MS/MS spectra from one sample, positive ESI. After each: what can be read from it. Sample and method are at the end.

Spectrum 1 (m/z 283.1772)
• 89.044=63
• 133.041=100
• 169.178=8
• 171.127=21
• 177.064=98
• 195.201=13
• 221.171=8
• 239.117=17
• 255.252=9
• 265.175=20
The ion is C12H27O7+. This scan alone may not settle the call. Some main peaks are unassigned, so the spectrum may be mixed. Elutes at 142 s.

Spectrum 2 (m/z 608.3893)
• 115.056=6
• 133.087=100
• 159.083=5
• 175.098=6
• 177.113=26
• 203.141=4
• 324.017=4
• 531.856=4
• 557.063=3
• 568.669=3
[M+NH4]+ of C26H54O14, probably HO-PEG13-OH, OCCOCCOCCOCCOCCOCCOCCOCCOCCOCCOCCOCCOCCO. This scan alone may not settle the call. Elutes at 142 s.
Assigned peaks: 177.113 C8H17O4+ (piece *CCOCCOCCOCCO) | 175.098 C8H15O4+ | 133.087 C6H13O3+ (piece *CCOCCOCCO)
Chance of each structure for C26H54O14 [M+NH4]+: HO-PEG13-OH, OCCOCCOCCOCCOCCOCCOCCOCCOCCOCCOCCOCCOCCO: 73% | something else: 27%

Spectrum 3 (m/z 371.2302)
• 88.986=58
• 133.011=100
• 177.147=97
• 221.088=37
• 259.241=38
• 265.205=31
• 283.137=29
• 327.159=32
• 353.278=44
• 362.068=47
Tentative composition C16H35O9+. This scan alone may not settle the call. Some main peaks are unassigned, so the spectrum may be mixed. Elutes at 143 s.

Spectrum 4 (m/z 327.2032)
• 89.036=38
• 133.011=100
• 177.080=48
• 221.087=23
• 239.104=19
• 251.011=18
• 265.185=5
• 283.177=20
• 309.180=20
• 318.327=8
The ion is C14H31O8+. This scan alone may not settle the call. Some main peaks are unassigned, so the spectrum may be mixed. Elutes at 145 s.

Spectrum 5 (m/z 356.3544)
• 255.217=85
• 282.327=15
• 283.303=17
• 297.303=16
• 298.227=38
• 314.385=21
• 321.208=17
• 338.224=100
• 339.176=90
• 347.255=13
Tentative composition C22H46NO2+. Some main peaks are unassigned, so the spectrum may be mixed. Elutes at 145 s.

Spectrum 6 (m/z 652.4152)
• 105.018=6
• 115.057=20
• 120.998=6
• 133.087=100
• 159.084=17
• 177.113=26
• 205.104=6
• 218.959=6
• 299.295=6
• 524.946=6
[M+NH4]+ of C28H58O15, probably HO-PEG14-OH, OCCOCCOCCOCCOCCOCCOCCOCCOCCOCCOCCOCCOCCOCCO. This scan alone may not settle the call. Elutes at 146 s.
Assigned peaks: 299.295 C19H39O2+ | 177.113 C8H17O4+ (piece *CCOCCOCCOCCO) | 133.087 C6H13O3+ (piece *CCOCCOCCO) | 105.018 C3H5O4+
Chance of each structure for C28H58O15 [M+NH4]+: HO-PEG14-OH, OCCOCCOCCOCCOCCOCCOCCOCCOCCOCCOCCOCCOCCOCCO: 72% | something else: 28%

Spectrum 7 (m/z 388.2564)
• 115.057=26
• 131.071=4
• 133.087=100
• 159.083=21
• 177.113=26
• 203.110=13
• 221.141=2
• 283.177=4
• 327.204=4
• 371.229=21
[M+NH4]+ of C16H34O9, probably Octaethylene glycol, OCCOCCOCCOCCOCCOCCOCCOCCO. This scan alone may not settle the call. Elutes at 147 s.
Assigned peaks: 371.229 C16H35O9+ | 327.204 C14H31O8+ (piece *OCCOCCOCCOCCOCCOCCOCCO) | 283.177 C12H27O7+ (piece *OCCOCCOCCOCCOCCOCCO) | 177.113 C8H17O4+ (piece *CCOCCOCCOCCO) | 133.087 C6H13O3+ (piece *CCOCCOCCO) | 131.071 C6H11O3+
Chance of each structure for C16H34O9 [M+NH4]+: Octaethylene glycol, OCCOCCOCCOCCOCCOCCOCCOCCO: 72% | something else: 28%

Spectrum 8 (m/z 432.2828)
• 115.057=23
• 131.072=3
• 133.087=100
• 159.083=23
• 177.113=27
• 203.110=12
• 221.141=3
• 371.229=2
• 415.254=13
[M+NH4]+ of C18H38O10, probably Nonaethylene glycol, OCCOCCOCCOCCOCCOCCOCCOCCOCCO. Elutes at 148 s.
Assigned peaks: 177.113 C8H17O4+ (piece *CCOCCOCCOCCO) | 133.087 C6H13O3+ (piece *CCOCCOCCO)
Chance of each structure for C18H38O10 [M+NH4]+: Nonaethylene glycol, OCCOCCOCCOCCOCCOCCOCCOCCOCCO: 79% | something else: 21%

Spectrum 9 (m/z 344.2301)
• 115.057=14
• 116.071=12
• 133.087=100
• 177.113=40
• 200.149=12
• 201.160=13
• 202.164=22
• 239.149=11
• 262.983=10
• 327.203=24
[M+NH4]+ of C14H30O8, probably heptaethylene glycol, OCCOCCOCCOCCOCCOCCOCCO. This scan alone may not settle the call. Elutes at 150 s.
Assigned peaks: 327.203 C14H31O8+ | 177.113 C8H17O4+ (piece *CCOCCOCCOCCO) | 133.087 C6H13O3+ (piece *CCOCCOCCO)
Chance of each structure for C14H30O8 [M+NH4]+: heptaethylene glycol, OCCOCCOCCOCCOCCOCCOCCO: 79% | something else: 21%

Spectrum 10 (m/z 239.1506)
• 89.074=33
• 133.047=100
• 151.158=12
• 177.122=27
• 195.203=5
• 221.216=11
The ion is C10H23O6+. This scan alone may not settle the call. Some main peaks are unassigned, so the spectrum may be mixed. Elutes at 151 s.

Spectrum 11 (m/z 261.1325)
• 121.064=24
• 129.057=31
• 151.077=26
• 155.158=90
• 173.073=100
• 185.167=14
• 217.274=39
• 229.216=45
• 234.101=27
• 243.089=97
Tentative composition C10H22NaO6+. This scan alone may not settle the call. Some main peaks are unassigned, so the spectrum may be mixed. Elutes at 161 s.

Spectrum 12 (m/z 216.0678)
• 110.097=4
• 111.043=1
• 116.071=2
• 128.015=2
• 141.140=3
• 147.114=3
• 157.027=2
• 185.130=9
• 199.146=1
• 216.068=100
The ion is C7H15NNaO3S+. This scan alone may not settle the call. Elutes at 161 s.

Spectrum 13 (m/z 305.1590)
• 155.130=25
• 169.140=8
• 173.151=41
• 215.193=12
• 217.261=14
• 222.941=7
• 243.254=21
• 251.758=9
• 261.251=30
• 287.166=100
The ion is C12H26NaO7+. This ion alone may not settle the call. Some main peaks are unassigned, so the spectrum may be mixed. Elutes at 162 s.

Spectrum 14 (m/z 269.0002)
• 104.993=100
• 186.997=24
Probably not a sample metabolite as such: salt cluster ion, C6H9O6Na4+. This scan alone may not settle the call. Elutes at 163 s.

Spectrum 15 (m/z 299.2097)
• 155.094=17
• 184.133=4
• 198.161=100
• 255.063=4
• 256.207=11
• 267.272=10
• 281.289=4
Fragments with one fitting formula: 155.094 C6H11N4O+. Tentative formulas, best first: C14H27N4O3+ 0.17. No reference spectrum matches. Elutes at 166 s.

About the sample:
Species: Homo sapiens
MS platform: LTQ Orbitrap Velos
Material: cells
Time: 48 h
Strain: HEK293T
Treatment: GFP plasmid
Title: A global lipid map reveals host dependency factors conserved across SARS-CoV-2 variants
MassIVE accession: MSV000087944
